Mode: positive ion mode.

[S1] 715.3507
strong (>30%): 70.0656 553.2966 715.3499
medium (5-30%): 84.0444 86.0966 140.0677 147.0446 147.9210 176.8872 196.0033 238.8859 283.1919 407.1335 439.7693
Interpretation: Precursor loses C6H10O5 to 553.2966. Fragments with one fitting formula: 86.0966 C5H12N+, 84.0444 C4H6NO+, 70.0656 C4H8N+. Elutes at 281 s.

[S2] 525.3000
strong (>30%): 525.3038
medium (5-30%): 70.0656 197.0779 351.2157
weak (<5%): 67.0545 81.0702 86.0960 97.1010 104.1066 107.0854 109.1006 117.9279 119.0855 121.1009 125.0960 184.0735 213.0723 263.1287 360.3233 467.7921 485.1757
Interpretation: Fragments with one fitting formula: 125.0960 C8H13O+, 121.1009 C9H13+, 119.0855 C9H11+, 109.1006 C8H13+, 107.0854 C8H11+, 104.1066 C5H14NO+, 97.1010 C7H13+, 86.0960 C5H12N+, 81.0702 C6H9+, 70.0656 C4H8N+, 67.0545 C5H7+. Elutes at 281 s.

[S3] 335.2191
strong (>30%): 335.2187 [precursor]
medium (5-30%): 81.0699 [C6H9+] 95.0854 [C7H11+] 317.2077 [C18H30NaO3+ (loss of H2O)]
weak (<5%): 67.0544 [C5H7+] 69.0701 [C5H9+] 79.0542 [C6H7+] 83.0490 [C5H7O+] 84.0810 91.0540 [C7H7+] 93.0698 [C7H9+] 107.0851 [C8H11+] 109.1009 [C8H13+] 119.0851 [C9H11+] 121.1008 [C9H13+] 123.0802 [C8H11O+] 123.1165 [C9H15+] 131.0850 [C10H11+] 133.1012 [C10H13+] 135.1166 [C10H15+] 145.1010 [C11H13+ (loss of C7H19NaO4)] 146.0596 147.1167 [C11H15+ (loss of C7H17NaO4)] 149.0959 [C10H13O+ (loss of C8H19NaO3)] 161.0953 [C11H13O+ (loss of C7H19NaO3)] 162.0546 165.1260 170.1046 170.9033 175.1485 [C13H19+ (loss of C5H13NaO4)] 299.1986 316.1947 316.2278 317.1720 318.2083 318.2427
Interpretation: Tentative composition C18H32NaO4+. Confidence 0.73. Elutes at 281 s.

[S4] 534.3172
strong (>30%): 104.1069 [C5H14NO+] 184.0732 [C5H15NO4P+]
medium (5-30%): 86.0965 [C5H12N+] 124.9997 [C2H6O4P+] 516.3113
weak (<5%): 60.0812 [C3H10N+]
Interpretation: Probably PC 18:2, C26H48NO8P, as [M+H]+. Confidence 0.88. Elutes at 282 s.

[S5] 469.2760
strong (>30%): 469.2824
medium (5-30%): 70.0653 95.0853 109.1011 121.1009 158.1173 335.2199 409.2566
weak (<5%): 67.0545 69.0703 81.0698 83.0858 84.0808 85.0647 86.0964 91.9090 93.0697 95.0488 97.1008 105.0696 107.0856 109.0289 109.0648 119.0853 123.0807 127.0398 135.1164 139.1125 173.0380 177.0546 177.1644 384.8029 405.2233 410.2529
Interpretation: Precursor loses C2H4O2 to 409.2566. Fragments with one fitting formula: 158.1173 C8H16NO2+, 135.1164 C10H15+, 123.0807 C8H11O+, 121.1009 C9H13+, 119.0853 C9H11+, 109.1011 C8H13+, 109.0648 C7H9O+, 109.0289 C6H5O2+, 107.0856 C8H11+, 105.0696 C8H9+, 97.1008 C7H13+, 95.0853 C7H11+, 93.0697 C7H9+, 86.0964 C5H12N+, 85.0647 C5H9O+, 84.0808 C5H10N+, 83.0858 C6H11+, 81.0698 C6H9+, 70.0653 C4H8N+, 69.0703 C5H9+, 67.0545 C5H7+. Elutes at 282 s.

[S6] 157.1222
strong (>30%): 55.0547 [C4H7+ (loss of C5H10O2)] 69.0702 [C5H9+ (loss of C4H8O2)] 83.0492 [C5H7O+ (loss of C4H10O)] 93.0699 [C7H9+ (loss of C2H8O2)] 95.0855 [C7H11+ (loss of C2H6O2)] 97.1012 [C7H13+ (loss of C2H4O2)] 115.9640 129.0699 139.1117 [C9H15O+ (loss of H2O)] 142.0777
medium (5-30%): 57.0340 [C3H5O+ (loss of C6H12O)] 57.0703 [C4H9+ (loss of C5H8O2)] 67.0546 [C5H7+ (loss of C4H10O2)] 69.0338 [C4H5O+ (loss of C5H12O)] 71.0494 [C4H7O+ (loss of C5H10O)] 71.0858 [C5H11+ (loss of C4H6O2)] 74.9378 79.0544 [C6H7+ (loss of C3H10O2)] 81.0700 [C6H9+ (loss of C3H8O2)] 83.0857 [C6H11+ (loss of C3H6O2)] 91.0542 [C7H7+ (loss of C2H10O2)] 92.9481 97.0648 [C6H9O+ (loss of C3H8O)] 99.0804 [C6H11O+ (loss of C3H6O)] 102.0914 110.0710 115.0542 121.1013 [C9H13+ (loss of 2 H2O)] 133.9744 141.0697 157.1213 [precursor]
Interpretation: Likely formula C9H16O2 ([M+H]+, ion C9H17O2+). Confidence 0.80. Elutes at 283 s.
Ranked candidates for C9H16O2 [M+H]+: Delta-nonalactone, CCCCC1CCCC(=O)O1 0.08; Allyl hexanoate, C=CCOC(=O)CCCCC 0.04; other 0.88

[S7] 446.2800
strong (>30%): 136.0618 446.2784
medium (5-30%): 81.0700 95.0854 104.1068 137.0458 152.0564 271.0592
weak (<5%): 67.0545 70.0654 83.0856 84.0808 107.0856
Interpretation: Tentative formulas, best first: C20H40N5O4S+, score 0.11. Fragments with one fitting formula: 137.0458 C5H5N4O+, 136.0618 C5H6N5+, 104.1068 C5H14NO+, 95.0854 C7H11+, 81.0700 C6H9+. Elutes at 284 s.

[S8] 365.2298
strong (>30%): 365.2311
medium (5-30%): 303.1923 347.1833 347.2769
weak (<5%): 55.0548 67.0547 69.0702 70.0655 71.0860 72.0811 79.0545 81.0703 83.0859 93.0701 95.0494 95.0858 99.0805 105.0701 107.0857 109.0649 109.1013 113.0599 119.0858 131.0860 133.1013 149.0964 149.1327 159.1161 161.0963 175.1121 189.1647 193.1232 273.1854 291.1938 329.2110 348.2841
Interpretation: Fragments with one fitting formula: 159.1161 C12H15+, 149.1327 C11H17+, 149.0964 C10H13O+, 133.1013 C10H13+, 131.0860 C10H11+, 119.0858 C9H11+, 113.0599 C6H9O2+, 109.1013 C8H13+, 109.0649 C7H9O+, 107.0857 C8H11+, 105.0701 C8H9+, 99.0805 C6H11O+, 95.0858 C7H11+, 95.0494 C6H7O+, 93.0701 C7H9+, 83.0859 C6H11+, 81.0703 C6H9+, 79.0545 C6H7+, 72.0811 C4H10N+, 71.0860 C5H11+, 70.0655 C4H8N+, 69.0702 C5H9+, 67.0547 C5H7+, 55.0548 C4H7+. Elutes at 285 s.

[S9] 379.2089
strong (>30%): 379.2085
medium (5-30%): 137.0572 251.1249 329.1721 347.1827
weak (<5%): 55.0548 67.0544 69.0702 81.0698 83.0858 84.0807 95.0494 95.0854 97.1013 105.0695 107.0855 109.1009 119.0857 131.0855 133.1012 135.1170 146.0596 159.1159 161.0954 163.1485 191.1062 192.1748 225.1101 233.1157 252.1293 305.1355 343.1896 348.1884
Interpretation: Tentative formulas, best first: C19H32NaO6+, score 0.09. Precursor loses CH4O to 347.1827. Fragments with one fitting formula: 163.1485 C12H19+, 109.1009 C8H13+, 107.0855 C8H11+, 105.0695 C8H9+, 97.1013 C7H13+, 95.0854 C7H11+, 84.0807 C5H10N+, 83.0858 C6H11+, 81.0698 C6H9+, 67.0544 C5H7+. Elutes at 285 s.

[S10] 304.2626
strong (>30%): 304.2627 [precursor]
medium (5-30%): 67.0545 [C5H7+] 81.0700 [C6H9+] 93.0699 [C7H9+] 95.0854 [C7H11+] 98.0598 [C5H8NO+] 107.0855 [C8H11+ (loss of C12H23NO)] 109.1013 [C8H13+ (loss of C12H21NO)] 121.1010 [C9H13+ (loss of C11H21NO)]
weak (<5%): 55.0546 [C4H7+] 57.0340 [C3H5O+] 69.0702 [C5H9+] 79.0543 [C6H7+] 83.0855 [C6H11+] 91.0541 [C7H7+] 95.0491 [C6H7O+] 105.0700 [C8H9+ (loss of C12H25NO)] 109.0645 [C7H9O+ (loss of C13H25N)] 119.0851 [C9H11+ (loss of C11H23NO)] 123.1167 [C9H15+ (loss of C11H19NO)] 124.1121 [C8H14N+ (loss of C12H20O)] 131.0853 [C10H11+ (loss of C10H23NO)] 133.1012 [C10H13+ (loss of C10H21NO)] 135.0798 [C9H11O+ (loss of C11H23N)] 135.1167 [C10H15+ (loss of C10H19NO)] 138.0915 [C8H12NO+ (loss of C12H22)] 145.1019 [C11H13+ (loss of C9H21NO)] 147.1167 [C11H15+ (loss of C9H19NO)] 149.0596 149.1324 [C11H17+ (loss of C9H17NO)] 159.1168 [C12H15+ (loss of C8H19NO)] 161.0959 [C11H13O+ (loss of C9H21N)] 193.1219 231.1378 286.1801 287.1653
Interpretation: Tentative composition C20H34NO+. Confidence 0.78. Elutes at 286 s.

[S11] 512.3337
strong (>30%): 104.1069 [C5H14NO+] 184.0732 [C5H15NO4P+]
medium (5-30%): 60.0812 [C3H10N+] 86.0965 [C5H12N+] 124.9998 [C2H6O4P+] 512.3341 [precursor]
Interpretation: A weak lead: LPC 16:0;O, C24H50NO8P, [M+H]+. Confidence 0.99. Elutes at 287 s.

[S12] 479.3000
strong (>30%): 67.0546 [C5H7+] 81.0699 [C6H9+] 93.0701 [C7H9+] 95.0490 [C6H7O+] 97.1014 [C7H13+] 107.0857 [C8H11+] 109.0287 [C6H5O2+] 125.0963 [C8H13O+] 136.0621 163.1125 [C11H15O+] 273.1842 [C18H25O2+] 291.1933
medium (5-30%): 69.0703 [C5H9+] 79.0546 [C6H7+] 83.0493 [C5H7O+] 83.0858 [C6H11+] 91.0543 [C7H7+] 95.0857 [C7H11+] 97.0648 [C6H9O+] 105.0700 [C8H9+] 107.0493 [C7H7O+] 109.1016 [C8H13+] 111.0804 [C7H11O+] 119.0860 [C9H11+] 121.0650 [C8H9O+] 121.1013 [C9H13+] 127.0755 [C7H11O2+] 131.0853 [C10H11+] 135.1169 [C10H15+] 145.1015 [C11H13+] 147.0807 [C10H11O+] 147.1169 [C11H15+] 149.0964 [C10H13O+] 159.1169 [C12H15+] 161.0964 [C11H13O+] 173.0960 [C12H13O+]
Interpretation: Tentative composition C27H43O7+. Confidence 0.69. Elutes at 287 s.

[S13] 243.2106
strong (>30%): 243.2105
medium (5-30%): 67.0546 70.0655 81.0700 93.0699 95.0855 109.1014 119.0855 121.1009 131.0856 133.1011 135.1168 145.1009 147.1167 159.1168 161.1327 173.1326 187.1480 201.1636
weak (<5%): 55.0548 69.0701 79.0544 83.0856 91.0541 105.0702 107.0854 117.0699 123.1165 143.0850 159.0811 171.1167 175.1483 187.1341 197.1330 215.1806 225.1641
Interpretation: Precursor loses C3H6 to 201.1636, C4H8 to 187.1480, C5H8 to 175.1483. Fragments with one fitting formula: 173.1326 C13H17+, 171.1167 C13H15+, 161.1327 C12H17+, 159.1168 C12H15+, 147.1167 C11H15+, 145.1009 C11H13+, 143.0850 C11H11+, 135.1168 C10H15+, 133.1011 C10H13+, 131.0856 C10H11+, 123.1165 C9H15+, 121.1009 C9H13+, 119.0855 C9H11+, 117.0699 C9H9+, 109.1014 C8H13+, 107.0854 C8H11+, 105.0702 C8H9+, 95.0855 C7H11+, 93.0699 C7H9+, 91.0541 C7H7+, 83.0856 C6H11+, 81.0700 C6H9+, 79.0544 C6H7+, 69.0701 C5H9+, 67.0546 C5H7+, 55.0548 C4H7+. Elutes at 287 s.

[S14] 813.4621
strong (>30%): 85.0285 [C4H5O2+] 95.0854 [C7H11+] 109.1012 [C8H13+] 141.0181 [C6H5O4+] 421.3465 [C30H45O+] 439.3567 [C30H47O2+] 457.3672 [C30H49O3+]
medium (5-30%): 61.0288 [C2H5O2+] 81.0700 [C6H9+] 91.0389 [C3H7O3+] 97.0284 [C5H5O2+] 107.0856 [C8H11+] 111.0804 [C7H11O+] 119.0854 [C9H11+] 121.1011 [C9H13+] 123.1168 [C9H15+] 127.0389 [C6H7O3+] 133.1011 [C10H13+] 135.1167 [C10H15+] 145.0494 [C6H9O4+] 147.1168 [C11H15+] 149.1324 [C11H17+] 159.0288 [C6H7O5+] 159.1168 [C12H15+] 161.1324 [C12H17+] 163.0600 [C6H11O5+] 163.1482 [C12H19+] 175.1480 [C13H19+] 177.1637 [C13H21+] 189.1637 [C14H21+] 191.1791 [C14H23+] 201.1637 [C15H21+] 203.1792 [C15H23+] 215.1794 [C16H23+] 219.1744 [C15H23O+] 263.2003 [C17H27O2+]
Interpretation: [M+H]+ of C42H68O15; a weak lead is Kudzusaponin SA1, CC1(C)CC2C3=CCC4C5(C)CCC(OC6OC(C(=O)O)C(O)C(O)C6OC6OC(CO)C(O)C(O)C6O)C(C)(CO)C5CCC4(C)C3(C)CCC2(C)C(O)C1O or something close to it. Confidence 0.52. Elutes at 287 s.
Ranked candidates for C42H68O15 [M+H]+: Kudzusaponin SA1, CC1(C)CC2C3=CCC4C5(C)CCC(OC6OC(C(=O)O)C(O)C(O)C6OC6OC(CO)C(O)C(O)C6O)C(C)(CO)C5CCC4(C)C3(C)CCC2(C)C(O)C1O 0.09; CC1(CO)CCC2(CO)C(O)CC3(C)C(=CCC4C5(C)CCC(OC6OC(C(=O)O)C(O)C(OC7OC(CO)C(O)C(O)C7O)C6O)C(C)(C)C5CCC43C)C2C1 0.05; other 0.86

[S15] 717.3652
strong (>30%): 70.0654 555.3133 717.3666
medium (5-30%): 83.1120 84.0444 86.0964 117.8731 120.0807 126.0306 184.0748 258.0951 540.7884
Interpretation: Tentative formulas, best first: C30H57N2O17+, score 0.13. Precursor loses C6H10O5 to 555.3133. Fragments with one fitting formula: 120.0807 C8H10N+, 86.0964 C5H12N+, 84.0444 C4H6NO+, 70.0654 C4H8N+. Elutes at 288 s.

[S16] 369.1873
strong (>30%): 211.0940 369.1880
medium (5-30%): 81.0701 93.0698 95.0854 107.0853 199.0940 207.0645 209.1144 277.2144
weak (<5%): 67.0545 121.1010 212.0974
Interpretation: Fragments with one fitting formula: 107.0853 C8H11+, 95.0854 C7H11+, 93.0698 C7H9+, 81.0701 C6H9+. Elutes at 288 s.

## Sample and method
Source given for the study: C57BL/6N
Mass spectrometer: Q Exactive
Sample metadata: material: control food; extract: methanol-water (1:1); latitude and longitude as deposited: 42.06 N, 87.67 W; time: necropsy; method: C18 reverse phase, positive mode, Q Exactive
Dataset: ONR Primary - Stool
